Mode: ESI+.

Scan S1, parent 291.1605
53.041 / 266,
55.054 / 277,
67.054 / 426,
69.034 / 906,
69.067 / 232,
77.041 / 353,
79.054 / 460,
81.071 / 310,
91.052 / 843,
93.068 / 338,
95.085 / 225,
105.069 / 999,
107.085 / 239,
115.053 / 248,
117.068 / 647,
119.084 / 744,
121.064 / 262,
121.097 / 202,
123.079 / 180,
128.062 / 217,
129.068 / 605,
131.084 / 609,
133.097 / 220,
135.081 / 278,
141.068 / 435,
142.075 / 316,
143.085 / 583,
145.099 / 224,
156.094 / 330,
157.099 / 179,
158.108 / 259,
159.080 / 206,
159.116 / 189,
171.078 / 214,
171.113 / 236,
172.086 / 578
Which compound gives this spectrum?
Best ion formula, uncertain: C17H23O4+. Another ion of the same compound would help confirm this. Estimated probability 0.59. Elutes at 946 s.
Peaks: m/z 159.116 C12H15+ (loss of C5H8O4); m/z 159.080 C11H11O+ (loss of C6H12O3); m/z 143.085 C11H11+ (loss of C6H12O4); m/z 141.068 C11H9+ (loss of C6H14O4); m/z 135.081 C9H11O+ (loss of C8H12O3); m/z 123.079 C8H11O+ (loss of C9H12O3); m/z 121.064 C8H9O+ (loss of C9H14O3); m/z 119.084 C9H11+ (loss of C8H12O4); m/z 117.068 C9H9+ (loss of C8H14O4); m/z 115.053 C9H7+ (loss of C8H16O4); m/z 107.085 C8H11+ (loss of C9H12O4); m/z 105.069 C8H9+ (loss of C9H14O4); m/z 95.085 C7H11+ (loss of C10H12O4); m/z 93.068 C7H9+ (loss of C10H14O4); m/z 81.071 C6H9+; m/z 79.054 C6H7+; m/z 69.034 C4H5O+; m/z 67.054 C5H7+; m/z 55.054 C4H7+

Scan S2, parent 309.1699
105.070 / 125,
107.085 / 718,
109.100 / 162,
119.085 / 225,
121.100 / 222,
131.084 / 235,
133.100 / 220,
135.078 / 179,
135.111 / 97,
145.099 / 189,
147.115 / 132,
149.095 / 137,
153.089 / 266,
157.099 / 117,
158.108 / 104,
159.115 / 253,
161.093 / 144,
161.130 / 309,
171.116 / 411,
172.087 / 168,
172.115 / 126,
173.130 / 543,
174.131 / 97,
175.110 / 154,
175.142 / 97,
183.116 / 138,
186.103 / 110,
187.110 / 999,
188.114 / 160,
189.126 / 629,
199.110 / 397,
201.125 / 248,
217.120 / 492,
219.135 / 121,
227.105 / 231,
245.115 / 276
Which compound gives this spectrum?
Likely formula C17H24O5 ([M+H]+, ion C17H25O5+). Class: Prenol lipids. A better scan would help confirm this. Estimated probability 0.88. Elutes at 947 s.
Peaks: m/z 245.115 C15H17O3+ (loss of C2H8O2); m/z 227.105 C15H15O2+ (loss of C2H10O3); m/z 219.135 C14H19O2+ (loss of C3H6O3); m/z 217.120 C14H17O2+ (loss of C3H8O3); m/z 201.125 C14H17O+ (loss of C3H8O4); m/z 199.110 C14H15O+ (loss of C3H10O4); m/z 189.126 C13H17O+ (loss of C4H8O4); m/z 187.110 C13H15O+ (loss of C4H10O4); m/z 183.116 C14H15+ (loss of C3H10O5); m/z 175.110 C12H15O+ (loss of C5H10O4); m/z 173.130 C13H17+ (loss of C4H8O5); m/z 171.116 C13H15+ (loss of C4H10O5); m/z 159.115 C12H15+ (loss of C5H10O5); m/z 153.089 C9H13O2+ (loss of C8H12O3); m/z 149.095 C10H13O+ (loss of C7H12O4); m/z 147.115 C11H15+ (loss of C6H10O5); m/z 119.085 C9H11+ (loss of C8H14O5); m/z 109.100 C8H13+; m/z 107.085 C8H11+; m/z 105.070 C8H9+

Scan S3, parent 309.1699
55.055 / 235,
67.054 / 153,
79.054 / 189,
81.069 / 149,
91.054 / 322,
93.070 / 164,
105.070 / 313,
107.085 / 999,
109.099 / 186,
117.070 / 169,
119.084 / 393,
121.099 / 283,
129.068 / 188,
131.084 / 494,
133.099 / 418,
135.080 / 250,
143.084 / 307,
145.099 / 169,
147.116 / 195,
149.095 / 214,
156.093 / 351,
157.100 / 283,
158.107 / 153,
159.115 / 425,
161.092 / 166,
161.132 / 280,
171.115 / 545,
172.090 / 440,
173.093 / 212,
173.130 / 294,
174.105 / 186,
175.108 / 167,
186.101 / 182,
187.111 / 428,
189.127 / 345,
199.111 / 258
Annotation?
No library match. Ranked ion formulas (unconfirmed): C18H21N4O+ (score 0.25, explains 86%); C17H25O5+ (score 0.20, explains 86%); C14H29O5S+ (score 0.10, explains 87%). By mass alone: 117.070 C9H9+, 105.070 C8H9+, 93.070 C7H9+, 91.054 C7H7+, 79.054 C6H7+, 67.054 C5H7+, 55.055 C4H7+. Possible markers: 91.054 (benzyl or tropylium). Elutes at 947 s.

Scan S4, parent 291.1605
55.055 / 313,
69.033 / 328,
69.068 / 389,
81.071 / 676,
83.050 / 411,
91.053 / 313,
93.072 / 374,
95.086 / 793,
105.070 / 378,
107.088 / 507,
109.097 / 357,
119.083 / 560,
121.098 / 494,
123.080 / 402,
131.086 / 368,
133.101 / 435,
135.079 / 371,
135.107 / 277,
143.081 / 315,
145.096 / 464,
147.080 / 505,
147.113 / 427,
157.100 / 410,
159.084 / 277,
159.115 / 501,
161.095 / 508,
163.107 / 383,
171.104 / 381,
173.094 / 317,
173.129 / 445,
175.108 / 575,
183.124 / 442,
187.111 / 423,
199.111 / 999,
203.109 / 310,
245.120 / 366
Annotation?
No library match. No confident formula. Neutral losses: C2H6O to 245.120. By mass alone: 95.086 C7H11+, 83.050 C5H7O+, 81.071 C6H9+, 69.068 C5H9+, 55.055 C4H7+. Elutes at 953 s.

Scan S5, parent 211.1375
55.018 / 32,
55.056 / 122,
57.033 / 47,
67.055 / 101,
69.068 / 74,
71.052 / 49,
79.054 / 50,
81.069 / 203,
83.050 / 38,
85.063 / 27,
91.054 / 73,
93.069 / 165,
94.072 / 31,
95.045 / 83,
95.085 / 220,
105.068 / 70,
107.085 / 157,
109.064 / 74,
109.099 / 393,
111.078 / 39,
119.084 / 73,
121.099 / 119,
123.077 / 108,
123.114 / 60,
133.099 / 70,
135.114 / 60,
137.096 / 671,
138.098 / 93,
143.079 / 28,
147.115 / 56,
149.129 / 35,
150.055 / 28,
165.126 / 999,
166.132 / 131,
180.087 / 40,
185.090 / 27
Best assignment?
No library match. No confident formula. Elutes at 958 s.

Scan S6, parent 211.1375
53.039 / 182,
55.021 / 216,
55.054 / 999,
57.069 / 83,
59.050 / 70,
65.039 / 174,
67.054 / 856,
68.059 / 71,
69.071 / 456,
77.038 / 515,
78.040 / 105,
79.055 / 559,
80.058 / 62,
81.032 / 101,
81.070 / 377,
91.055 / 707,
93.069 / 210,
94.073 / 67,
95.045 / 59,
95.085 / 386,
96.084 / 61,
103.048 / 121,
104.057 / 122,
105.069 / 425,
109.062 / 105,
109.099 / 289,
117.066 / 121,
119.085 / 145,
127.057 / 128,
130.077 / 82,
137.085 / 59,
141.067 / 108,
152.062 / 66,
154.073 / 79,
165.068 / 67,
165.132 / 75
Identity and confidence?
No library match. No confident formula. Elutes at 958 s.

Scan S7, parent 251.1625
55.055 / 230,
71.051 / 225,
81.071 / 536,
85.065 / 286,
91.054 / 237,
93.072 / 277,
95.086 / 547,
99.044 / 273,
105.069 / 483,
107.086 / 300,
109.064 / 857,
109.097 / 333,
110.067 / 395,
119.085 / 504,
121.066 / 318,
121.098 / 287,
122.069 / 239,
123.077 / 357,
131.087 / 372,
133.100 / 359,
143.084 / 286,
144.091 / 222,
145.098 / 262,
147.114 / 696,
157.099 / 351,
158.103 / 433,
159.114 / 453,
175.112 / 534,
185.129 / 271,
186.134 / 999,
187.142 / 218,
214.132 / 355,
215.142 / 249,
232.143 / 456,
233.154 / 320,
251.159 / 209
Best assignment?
Likely formula C15H22O3 ([M+H]+, ion C15H23O3+). Estimated probability 0.82. Elutes at 959 s.
Possible structures for C15H22O3 [M+H]+ (probability): Carabrone, C=C1C(=O)OC2CC3(C)C(CCC(C)O)C3CC12 (0.06); CC1=CC23OC4CC(CO)(O2)C(C)(C4)C3(C)CC1 (0.04); none of these (0.90)
Peaks: m/z 233.154 C15H21O2+ (loss of H2O); m/z 215.142 C15H19O+ (loss of 2 H2O); m/z 175.112 C12H15O+ (loss of C3H8O2); m/z 157.099 C12H13+ (loss of C3H10O3); m/z 121.066 C8H9O+ (loss of C7H14O2); m/z 119.085 C9H11+ (loss of C6H12O3); m/z 109.064 C7H9O+ (loss of C8H14O2); m/z 107.086 C8H11+ (loss of C7H12O3); m/z 105.069 C8H9+ (loss of C7H14O3); m/z 99.044 C5H7O2+ (loss of C10H16O); m/z 95.086 C7H11+ (loss of C8H12O3); m/z 91.054 C7H7+ (loss of C8H16O3); m/z 85.065 C5H9O+ (loss of C10H14O2); m/z 81.071 C6H9+ (loss of C9H14O3); m/z 55.055 C4H7+ (loss of C11H16O3)

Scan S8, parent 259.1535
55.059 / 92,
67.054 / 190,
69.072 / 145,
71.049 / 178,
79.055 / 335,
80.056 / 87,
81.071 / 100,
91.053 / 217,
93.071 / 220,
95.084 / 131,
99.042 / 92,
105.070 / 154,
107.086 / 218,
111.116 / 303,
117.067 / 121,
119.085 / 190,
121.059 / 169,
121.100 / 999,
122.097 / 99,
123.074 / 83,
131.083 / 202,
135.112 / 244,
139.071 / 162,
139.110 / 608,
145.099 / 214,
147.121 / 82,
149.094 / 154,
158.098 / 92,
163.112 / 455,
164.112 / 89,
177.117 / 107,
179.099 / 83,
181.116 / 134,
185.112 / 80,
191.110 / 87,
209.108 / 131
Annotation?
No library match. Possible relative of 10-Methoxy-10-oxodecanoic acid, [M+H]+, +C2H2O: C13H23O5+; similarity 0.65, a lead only. Ranked ion formulas (unconfirmed): C13H23O5+ (score 0.52, explains 74%); C14H19N4O+ (score 0.16, explains 74%). Top candidate: [M+H]+ of C13H22O5. Under C13H23O5+: assigned ions: 163.112 C11H15O+, 149.094 C10H13O+, 139.110 C9H15O+, 119.085 C9H11+, 111.116 C8H15+, 107.086 C8H11+, 105.070 C8H9+, 95.084 C7H11+, 93.071 C7H9+, 91.053 C7H7+, 81.071 C6H9+, 71.049 C4H7O+, 67.054 C5H7+. Elutes at 961 s.

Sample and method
Source: Sarcandra hainanensis
MS platform: 6520B Q-TOF LC/MS
Preparation in this study: Plant extract analysed by UPLC-MS/MS on an Agilent 6520B Q-TOF in positive mode, with separate acquisitions for precursor ranges 200-400, 400-600 and 600-1000.
Material: plant extract
Project: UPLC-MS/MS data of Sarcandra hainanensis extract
